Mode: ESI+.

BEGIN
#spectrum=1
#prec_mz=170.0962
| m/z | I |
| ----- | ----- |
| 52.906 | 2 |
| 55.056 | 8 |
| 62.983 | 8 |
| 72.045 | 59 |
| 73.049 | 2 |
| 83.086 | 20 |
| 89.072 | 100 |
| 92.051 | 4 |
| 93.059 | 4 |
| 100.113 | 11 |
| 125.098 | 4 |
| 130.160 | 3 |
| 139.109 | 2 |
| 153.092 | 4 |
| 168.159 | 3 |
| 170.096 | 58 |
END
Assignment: The ion is C12H12N+. Some main peaks are unassigned, so the spectrum may be mixed. Retention time: 695 s.

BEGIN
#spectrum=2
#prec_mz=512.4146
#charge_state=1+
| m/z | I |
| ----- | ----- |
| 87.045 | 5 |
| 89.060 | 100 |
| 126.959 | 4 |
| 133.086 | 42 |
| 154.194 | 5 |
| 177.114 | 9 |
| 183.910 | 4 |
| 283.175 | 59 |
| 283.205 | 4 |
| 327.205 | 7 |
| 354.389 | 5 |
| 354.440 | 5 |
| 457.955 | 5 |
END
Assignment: Likely formula C26H54O8 ([M+NH4]+, ion C26H58NO8+). (p = 0.81). Retention time: 701 s.
Chance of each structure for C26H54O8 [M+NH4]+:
CCCCCCCCCCCCC(O)COCCOCCOCCOCCOCCOCCO: 0.05
Dodecylheptaglycol, CCCCCCCCCCCCOCCOCCOCCOCCOCCOCCOCCO: 0.05
not listed: 0.90
Peak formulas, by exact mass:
327.205 C14H31O8+
283.175 C12H27O7+
177.114 C8H17O4+
133.086 C6H13O3+
89.060 C4H9O2+
87.045 C4H7O2+

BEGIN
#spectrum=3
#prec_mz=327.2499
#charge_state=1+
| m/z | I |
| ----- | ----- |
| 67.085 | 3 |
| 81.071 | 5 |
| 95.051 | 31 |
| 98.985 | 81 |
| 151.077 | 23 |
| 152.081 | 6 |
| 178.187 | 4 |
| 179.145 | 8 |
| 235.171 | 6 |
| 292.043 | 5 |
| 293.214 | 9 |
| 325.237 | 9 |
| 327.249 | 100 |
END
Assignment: Candidate ion formulas, none certain: C17H36NaO4+ 0.09. Fragments with one fitting formula: 95.051 C6H7O+, 81.071 C6H9+. Retention time: 696 s.

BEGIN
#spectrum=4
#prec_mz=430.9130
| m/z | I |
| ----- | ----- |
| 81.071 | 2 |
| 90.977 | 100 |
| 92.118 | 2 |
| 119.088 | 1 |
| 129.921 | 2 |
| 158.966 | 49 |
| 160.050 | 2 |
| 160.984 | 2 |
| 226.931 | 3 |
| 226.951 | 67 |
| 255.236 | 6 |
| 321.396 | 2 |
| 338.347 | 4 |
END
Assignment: Likely inorganic or metal-containing ion. (p = 0.80). Retention time: 700 s.

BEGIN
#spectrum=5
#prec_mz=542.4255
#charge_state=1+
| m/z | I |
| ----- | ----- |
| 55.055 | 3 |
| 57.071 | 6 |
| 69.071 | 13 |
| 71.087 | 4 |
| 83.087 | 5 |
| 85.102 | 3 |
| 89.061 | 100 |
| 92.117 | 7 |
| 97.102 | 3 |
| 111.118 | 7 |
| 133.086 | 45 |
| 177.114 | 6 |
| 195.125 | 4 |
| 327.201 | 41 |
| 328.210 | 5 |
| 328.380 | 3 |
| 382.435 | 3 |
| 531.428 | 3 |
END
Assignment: Likely formula C27H56O9 ([M+NH4]+, ion C27H60NO9+). (p = 0.80). Retention time: 699 s.
Chance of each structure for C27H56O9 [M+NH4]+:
CCCCCCCCCCCOCCOCCOCCOCCOCCOCCOCCOCCO: 0.13
not listed: 0.87
Peak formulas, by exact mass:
327.201 C14H31O8+
177.114 C8H17O4+
133.086 C6H13O3+
111.118 C8H15+
89.061 C4H9O2+
83.087 C6H11+
69.071 C5H9+
57.071 C4H9+

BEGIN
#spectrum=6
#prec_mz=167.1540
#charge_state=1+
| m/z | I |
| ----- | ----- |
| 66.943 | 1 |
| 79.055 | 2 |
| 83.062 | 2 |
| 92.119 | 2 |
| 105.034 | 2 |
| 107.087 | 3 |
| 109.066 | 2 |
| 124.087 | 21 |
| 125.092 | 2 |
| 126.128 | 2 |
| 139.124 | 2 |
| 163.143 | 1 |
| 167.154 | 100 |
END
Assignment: Losses from the precursor: C2H4 to 139.124. Fragments with one fitting formula: 139.124 C8H15N2+, 126.128 C8H16N+, 107.087 C8H11+, 79.055 C6H7+. Retention time: 701 s.

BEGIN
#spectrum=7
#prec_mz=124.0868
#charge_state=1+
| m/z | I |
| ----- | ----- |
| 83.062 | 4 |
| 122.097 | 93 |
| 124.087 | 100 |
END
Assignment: Ion formula probably C6H10N3+. Retention time: 696 s.

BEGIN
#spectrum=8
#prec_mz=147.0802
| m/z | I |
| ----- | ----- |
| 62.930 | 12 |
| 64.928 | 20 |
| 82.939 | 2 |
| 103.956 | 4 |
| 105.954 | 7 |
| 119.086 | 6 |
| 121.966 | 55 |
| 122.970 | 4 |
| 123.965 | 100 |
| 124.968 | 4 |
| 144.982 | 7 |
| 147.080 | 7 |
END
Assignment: Likely inorganic or metal-containing ion. (p = 0.80). Retention time: 699 s.

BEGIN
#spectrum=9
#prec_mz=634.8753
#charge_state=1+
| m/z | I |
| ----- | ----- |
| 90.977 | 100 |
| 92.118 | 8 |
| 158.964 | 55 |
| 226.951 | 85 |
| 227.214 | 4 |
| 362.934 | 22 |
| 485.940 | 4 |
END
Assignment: Likely inorganic or metal-containing ion. (p = 0.80). Retention time: 700 s.

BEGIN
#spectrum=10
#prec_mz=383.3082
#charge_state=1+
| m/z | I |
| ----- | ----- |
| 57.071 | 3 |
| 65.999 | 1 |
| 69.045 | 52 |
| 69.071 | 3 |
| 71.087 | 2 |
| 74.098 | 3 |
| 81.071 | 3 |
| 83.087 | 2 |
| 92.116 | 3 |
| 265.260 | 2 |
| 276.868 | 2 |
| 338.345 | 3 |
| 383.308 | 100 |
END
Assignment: Candidate ion formulas, none certain: C25H39N2O+ 0.17. Fragments with one fitting formula: 81.071 C6H9+, 74.098 C4H12N+, 69.071 C5H9+, 69.045 C3H5N2+, 57.071 C4H9+. Retention time: 701 s.

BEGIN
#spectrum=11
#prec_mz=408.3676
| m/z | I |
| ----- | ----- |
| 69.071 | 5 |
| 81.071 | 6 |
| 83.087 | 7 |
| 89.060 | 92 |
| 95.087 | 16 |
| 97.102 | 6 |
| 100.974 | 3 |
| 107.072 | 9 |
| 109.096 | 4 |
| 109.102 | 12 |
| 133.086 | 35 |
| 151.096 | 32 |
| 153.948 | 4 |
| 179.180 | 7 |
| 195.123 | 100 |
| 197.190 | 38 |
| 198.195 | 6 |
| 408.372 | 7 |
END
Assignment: [M+NH4]+ of C22H46O5; a weak lead is 2-[2-[2-(2-tetradecoxyethoxy)ethoxy]ethoxy]ethanol, CCCCCCCCCCCCCCOCCOCCOCCOCCO or something close to it. Likely class: Organooxygen compounds. (p = 0.60). Retention time: 702 s.
Chance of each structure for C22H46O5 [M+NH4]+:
2-[2-[2-(2-tetradecoxyethoxy)ethoxy]ethoxy]ethanol, CCCCCCCCCCCCCCOCCOCCOCCOCCO: 0.60
not listed: 0.40
Peak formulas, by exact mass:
408.372 C22H50NO5+ (precursor)
197.190 C13H25O+
195.123 C8H19O5+
179.180 C13H23+
151.096 C6H15O4+
109.102 C8H13+
107.072 C4H11O3+
97.102 C7H13+
95.087 C7H11+
83.087 C6H11+
81.071 C6H9+
69.071 C5H9+

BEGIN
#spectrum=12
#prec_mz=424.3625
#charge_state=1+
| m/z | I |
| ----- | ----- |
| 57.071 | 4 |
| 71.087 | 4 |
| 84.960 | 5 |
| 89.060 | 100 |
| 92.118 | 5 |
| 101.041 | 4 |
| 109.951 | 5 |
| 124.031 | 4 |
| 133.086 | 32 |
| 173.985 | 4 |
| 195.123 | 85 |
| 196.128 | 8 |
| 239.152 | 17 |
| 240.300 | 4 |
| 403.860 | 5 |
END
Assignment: [M+NH4]+ of C22H46O6; a weak lead is Laureth-5, CCCCCCCCCCCCOCCOCCOCCOCCOCCO or something close to it. Likely class: Organooxygen compounds. (p = 0.60). Retention time: 699 s.
Chance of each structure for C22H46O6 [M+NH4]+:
Laureth-5, CCCCCCCCCCCCOCCOCCOCCOCCOCCO: 0.37
CCCCCCCCCCC(C)OCCOCCOCCOCCOCCO: 0.16
not listed: 0.47
Peak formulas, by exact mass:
239.152 C10H23O6+
195.123 C8H19O5+
57.071 C4H9+

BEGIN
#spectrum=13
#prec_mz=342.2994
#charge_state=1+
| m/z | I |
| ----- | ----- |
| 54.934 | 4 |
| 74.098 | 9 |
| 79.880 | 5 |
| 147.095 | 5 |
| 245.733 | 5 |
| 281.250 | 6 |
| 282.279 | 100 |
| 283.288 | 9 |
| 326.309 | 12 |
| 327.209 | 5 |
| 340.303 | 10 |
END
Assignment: Likely formula C20H39NO3 ([M+H]+, ion C20H40NO3+). (p = 0.81). Retention time: 699 s.
Peak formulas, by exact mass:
282.279 C18H36NO+ (loss of C2H4O2)
281.250 C18H33O2+ (loss of C2H7NO)
74.098 C4H12N+

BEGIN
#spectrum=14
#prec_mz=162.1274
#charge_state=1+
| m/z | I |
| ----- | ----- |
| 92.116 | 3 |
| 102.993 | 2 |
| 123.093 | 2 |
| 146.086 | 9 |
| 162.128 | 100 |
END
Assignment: Ion formula probably C11H16N+. A better scan would help confirm this. Retention time: 701 s.

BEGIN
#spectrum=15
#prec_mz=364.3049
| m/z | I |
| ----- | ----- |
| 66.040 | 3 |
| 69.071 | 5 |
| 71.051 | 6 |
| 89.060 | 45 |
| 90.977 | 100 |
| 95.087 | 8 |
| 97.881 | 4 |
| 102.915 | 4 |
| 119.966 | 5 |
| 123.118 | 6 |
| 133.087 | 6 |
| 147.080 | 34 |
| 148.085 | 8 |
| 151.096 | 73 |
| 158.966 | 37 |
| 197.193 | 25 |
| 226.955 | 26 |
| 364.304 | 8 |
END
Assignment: Likely formula C19H38O5 ([M+NH4]+, ion C19H42NO5+). Some main peaks are unassigned, so the spectrum may be mixed. Retention time: 697 s.

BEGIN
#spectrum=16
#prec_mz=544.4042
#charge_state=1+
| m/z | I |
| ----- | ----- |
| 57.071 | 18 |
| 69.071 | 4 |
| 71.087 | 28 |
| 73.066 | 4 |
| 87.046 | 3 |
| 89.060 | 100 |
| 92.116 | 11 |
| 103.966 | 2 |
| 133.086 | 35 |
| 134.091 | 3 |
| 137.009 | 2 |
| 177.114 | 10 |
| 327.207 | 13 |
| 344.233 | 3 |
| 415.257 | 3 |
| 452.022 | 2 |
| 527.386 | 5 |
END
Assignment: Tentatively CCCCCCCCOCCOCCOCCOCCOCCOCCOCCOCCOCCO (C26H54O10, [M+NH4]+). Likely class: Organooxygen compounds. (p = 0.56). Retention time: 698 s.
Chance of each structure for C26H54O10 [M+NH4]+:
CCCCCCCCOCCOCCOCCOCCOCCOCCOCCOCCOCCO: 0.56
CCCCC(CC)COCCOCCOCCOCCOCCOCCOCCOCCOCCO: 0.07
not listed: 0.37
Peak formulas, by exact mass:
527.386 C26H55O10+ (loss of NH3)
177.114 C8H17O4+
133.086 C6H13O3+
89.060 C4H9O2+
71.087 C5H11+
57.071 C4H9+

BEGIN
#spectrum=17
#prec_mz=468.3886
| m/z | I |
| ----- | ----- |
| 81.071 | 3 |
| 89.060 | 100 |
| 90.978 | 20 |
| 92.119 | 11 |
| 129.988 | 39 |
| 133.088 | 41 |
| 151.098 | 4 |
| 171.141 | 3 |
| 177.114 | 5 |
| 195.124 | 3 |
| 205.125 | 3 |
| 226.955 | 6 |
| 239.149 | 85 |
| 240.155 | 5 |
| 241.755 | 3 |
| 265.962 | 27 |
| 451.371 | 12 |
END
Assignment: [M+NH4]+ of C24H50O7; a weak lead is Hexaethylene glycol monododecyl ether, CCCCCCCCCCCCOCCOCCOCCOCCOCCOCCO or something close to it. (p = 0.51). Retention time: 700 s.
Chance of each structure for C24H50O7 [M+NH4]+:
OCCCCCCCCCCCCCCOCCOCCOCCOCCOCCO (in silico): 0.08
CCCCCCCCCCCCC(O)COCCOCCOCCOCCOCCO: 0.06
Hexaethylene glycol monododecyl ether, CCCCCCCCCCCCOCCOCCOCCOCCOCCOCCO: 0.04
not listed: 0.82
Peak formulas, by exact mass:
239.149 C10H23O6+

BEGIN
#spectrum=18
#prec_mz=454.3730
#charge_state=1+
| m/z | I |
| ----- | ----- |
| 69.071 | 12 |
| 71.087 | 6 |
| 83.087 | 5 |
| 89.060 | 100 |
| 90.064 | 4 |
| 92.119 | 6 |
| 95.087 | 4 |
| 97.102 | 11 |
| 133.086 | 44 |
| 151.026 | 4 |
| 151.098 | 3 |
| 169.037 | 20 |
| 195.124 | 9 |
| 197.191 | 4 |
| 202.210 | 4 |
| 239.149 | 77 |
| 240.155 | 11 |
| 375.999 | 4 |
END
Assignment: [M+NH4]+ of C23H48O7; a weak lead is CCCCCCCCCCCOCCOCCOCCOCCOCCOCCO or something close to it. (p = 0.52). Retention time: 698 s.
Peak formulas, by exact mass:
239.149 C10H23O6+
195.124 C8H19O5+
133.086 C6H13O3+
97.102 C7H13+
89.060 C4H9O2+
83.087 C6H11+
71.087 C5H11+
69.071 C5H9+

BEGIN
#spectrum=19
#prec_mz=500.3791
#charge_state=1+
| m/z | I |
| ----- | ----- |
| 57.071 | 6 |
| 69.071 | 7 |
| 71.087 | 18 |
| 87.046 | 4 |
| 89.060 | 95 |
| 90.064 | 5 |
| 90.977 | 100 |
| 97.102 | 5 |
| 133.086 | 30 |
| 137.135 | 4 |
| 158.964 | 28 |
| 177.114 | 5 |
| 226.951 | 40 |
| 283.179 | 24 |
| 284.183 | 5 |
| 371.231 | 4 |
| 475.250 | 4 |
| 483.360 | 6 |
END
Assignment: Likely formula C24H50O9 ([M+NH4]+, ion C24H54NO9+). Some main peaks are unassigned, so the spectrum may be mixed. Retention time: 698 s.

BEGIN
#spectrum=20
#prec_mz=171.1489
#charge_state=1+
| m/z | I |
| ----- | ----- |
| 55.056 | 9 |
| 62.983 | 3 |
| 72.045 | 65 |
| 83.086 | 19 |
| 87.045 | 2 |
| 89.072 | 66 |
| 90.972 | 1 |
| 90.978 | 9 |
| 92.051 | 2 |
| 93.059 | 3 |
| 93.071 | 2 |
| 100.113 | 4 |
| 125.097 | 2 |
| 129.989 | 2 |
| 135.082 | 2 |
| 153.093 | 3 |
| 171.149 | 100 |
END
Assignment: [M+H]+ of C9H18N2O, probably 3-Cyclohexyl-1,1-dimethylurea, CN(C)C(=O)NC1CCCCC1. (p = 0.72). Retention time: 695 s.
Chance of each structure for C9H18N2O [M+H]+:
3-Cyclohexyl-1,1-dimethylurea, CN(C)C(=O)NC1CCCCC1: 0.72
not listed: 0.28
Peak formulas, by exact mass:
171.149 C9H19N2O+ (precursor)
100.113 C6H14N+ (loss of C3H5NO)
89.072 C3H9N2O+ (loss of C6H10)
83.086 C6H11+ (loss of C3H8N2O)
72.045 C3H6NO+ (loss of C6H13N)
55.056 C4H7+

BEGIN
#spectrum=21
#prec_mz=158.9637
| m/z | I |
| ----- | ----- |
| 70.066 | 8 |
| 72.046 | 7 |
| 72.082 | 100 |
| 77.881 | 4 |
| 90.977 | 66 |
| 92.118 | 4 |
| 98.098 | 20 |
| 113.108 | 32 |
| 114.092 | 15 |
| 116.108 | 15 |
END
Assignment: Unknown. Retention time: 698 s.

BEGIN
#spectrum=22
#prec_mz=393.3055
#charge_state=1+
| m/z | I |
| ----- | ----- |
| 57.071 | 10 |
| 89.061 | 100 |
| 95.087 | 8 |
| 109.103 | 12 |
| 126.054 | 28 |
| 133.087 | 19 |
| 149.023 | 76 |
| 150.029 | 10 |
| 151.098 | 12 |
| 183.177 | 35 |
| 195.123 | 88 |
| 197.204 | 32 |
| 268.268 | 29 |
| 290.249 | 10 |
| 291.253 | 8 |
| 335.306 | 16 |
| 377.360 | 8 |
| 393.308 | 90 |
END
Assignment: Ion formula probably C21H42N2NaO3+. (p = 0.55). Retention time: 694 s.
Chance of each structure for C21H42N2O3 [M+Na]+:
Myristamidopropyl betaine, CCCCCCCCCCCCCC(=O)NCCC[N+](C)(C)CC(=O)[O-]: 0.18
not listed: 0.82
Peak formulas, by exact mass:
393.308 C21H42N2NaO3+ (precursor)
109.103 C8H13+
95.087 C7H11+
57.071 C4H9+

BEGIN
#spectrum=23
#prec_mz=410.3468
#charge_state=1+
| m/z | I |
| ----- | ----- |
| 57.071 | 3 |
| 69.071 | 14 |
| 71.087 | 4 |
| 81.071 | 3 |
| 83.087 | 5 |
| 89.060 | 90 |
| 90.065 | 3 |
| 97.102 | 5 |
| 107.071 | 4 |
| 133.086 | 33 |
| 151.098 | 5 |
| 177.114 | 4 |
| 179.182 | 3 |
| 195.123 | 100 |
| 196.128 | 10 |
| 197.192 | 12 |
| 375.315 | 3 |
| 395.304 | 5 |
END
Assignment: Likely formula C21H44O6 ([M+NH4]+, ion C21H48NO6+). (p = 0.82). Retention time: 697 s.
Peak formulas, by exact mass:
197.192 C13H25O+
195.123 C8H19O5+
151.098 C6H15O4+
107.071 C4H11O3+
97.102 C7H13+
83.087 C6H11+
71.087 C5H11+
69.071 C5H9+

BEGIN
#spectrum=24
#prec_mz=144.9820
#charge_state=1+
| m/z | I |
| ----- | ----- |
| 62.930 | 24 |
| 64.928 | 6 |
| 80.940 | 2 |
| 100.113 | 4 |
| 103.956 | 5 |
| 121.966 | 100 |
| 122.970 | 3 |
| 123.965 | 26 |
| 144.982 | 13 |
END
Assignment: Likely inorganic or metal-containing ion. (p = 0.80). Retention time: 694 s.

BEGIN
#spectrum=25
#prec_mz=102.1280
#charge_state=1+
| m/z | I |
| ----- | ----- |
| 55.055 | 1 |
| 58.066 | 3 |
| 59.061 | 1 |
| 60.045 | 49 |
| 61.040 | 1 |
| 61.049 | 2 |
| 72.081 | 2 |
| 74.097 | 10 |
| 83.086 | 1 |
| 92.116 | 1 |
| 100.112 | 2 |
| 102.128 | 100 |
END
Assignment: Likely formula C6H15N ([M+H]+, ion C6H16N+). Retention time: 699 s.

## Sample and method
Species named by the depositors: Law enforcement seizures, Powder
Study design: Forty-two seized new psychoactive substance powders were dissolved in methanol and analysed by LC-HRMS to test spectrum-based screening against a crowd-sourced consensus fragment library. Each sample is a different compound, so there are no experimental groups to compare.
Material: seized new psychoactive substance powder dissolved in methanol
Extract: methanol
Dataset: 42 New psychoactive substances investigated on Q-Exactive and Xevo G2-S QTOF
